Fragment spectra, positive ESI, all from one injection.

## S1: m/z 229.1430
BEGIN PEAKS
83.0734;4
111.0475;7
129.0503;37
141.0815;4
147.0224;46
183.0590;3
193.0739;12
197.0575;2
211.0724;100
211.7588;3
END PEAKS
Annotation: Ion formula C12H21O4+; adduct and structure open. This scan alone may not settle the call. Some main peaks are unassigned, so the spectrum may be mixed. Observed at 452 s.

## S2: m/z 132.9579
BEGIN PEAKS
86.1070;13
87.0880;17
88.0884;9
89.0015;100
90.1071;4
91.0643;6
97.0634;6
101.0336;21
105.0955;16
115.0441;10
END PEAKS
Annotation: Reads as inorganic or metal-containing ion. This scan alone may not settle the call. Confidence 0.77. Observed at 452 s.

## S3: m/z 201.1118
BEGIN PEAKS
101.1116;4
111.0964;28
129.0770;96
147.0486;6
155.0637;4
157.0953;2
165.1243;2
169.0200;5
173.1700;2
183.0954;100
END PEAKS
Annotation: Tentative composition C10H17O4+. This scan alone may not settle the call. Some main peaks are unassigned, so the spectrum may be mixed. Observed at 452 s.

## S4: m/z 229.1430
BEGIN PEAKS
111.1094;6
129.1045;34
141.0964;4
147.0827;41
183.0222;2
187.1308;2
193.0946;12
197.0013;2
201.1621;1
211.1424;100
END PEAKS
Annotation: Tentative composition C12H21O4+. This scan alone may not settle the call. Some main peaks are unassigned, so the spectrum may be mixed. Observed at 453 s.

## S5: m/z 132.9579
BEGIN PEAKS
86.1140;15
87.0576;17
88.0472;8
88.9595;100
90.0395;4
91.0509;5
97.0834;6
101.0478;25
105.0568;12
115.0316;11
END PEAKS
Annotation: Reads as inorganic or metal-containing ion. This scan alone may not settle the call. Confidence 0.72. Observed at 453 s.

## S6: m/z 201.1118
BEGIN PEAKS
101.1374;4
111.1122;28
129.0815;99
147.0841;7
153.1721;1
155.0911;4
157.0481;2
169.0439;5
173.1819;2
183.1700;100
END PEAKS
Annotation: Tentative composition C10H17O4+. This scan alone may not settle the call. Some main peaks are unassigned, so the spectrum may be mixed. Observed at 453 s.

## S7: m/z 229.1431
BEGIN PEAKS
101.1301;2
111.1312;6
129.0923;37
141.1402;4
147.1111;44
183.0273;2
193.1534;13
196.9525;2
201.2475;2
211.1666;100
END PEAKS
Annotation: Tentative composition C12H21O4+. This scan alone may not settle the call. Some main peaks are unassigned, so the spectrum may be mixed. Observed at 454 s.

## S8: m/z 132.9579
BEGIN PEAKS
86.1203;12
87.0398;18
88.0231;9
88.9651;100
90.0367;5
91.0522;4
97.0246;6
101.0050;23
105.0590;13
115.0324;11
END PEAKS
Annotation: Reads as inorganic or metal-containing ion. This scan alone may not settle the call. Confidence 0.77. Observed at 454 s.

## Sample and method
Species: Homo sapiens
Mass spectrometer: LTQ Orbitrap Velos (Thermo Scientific)
Preparation in this study: Plasma extraction, reverse phase LC-MS on LTQ Orbitrap Velos, positive electrospray ionization, two analytical batches with pooled QC injections.
Run details: material: maternal plasma
Title: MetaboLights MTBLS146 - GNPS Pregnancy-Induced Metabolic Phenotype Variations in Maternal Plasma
Tags: Homo sapiens
MassIVE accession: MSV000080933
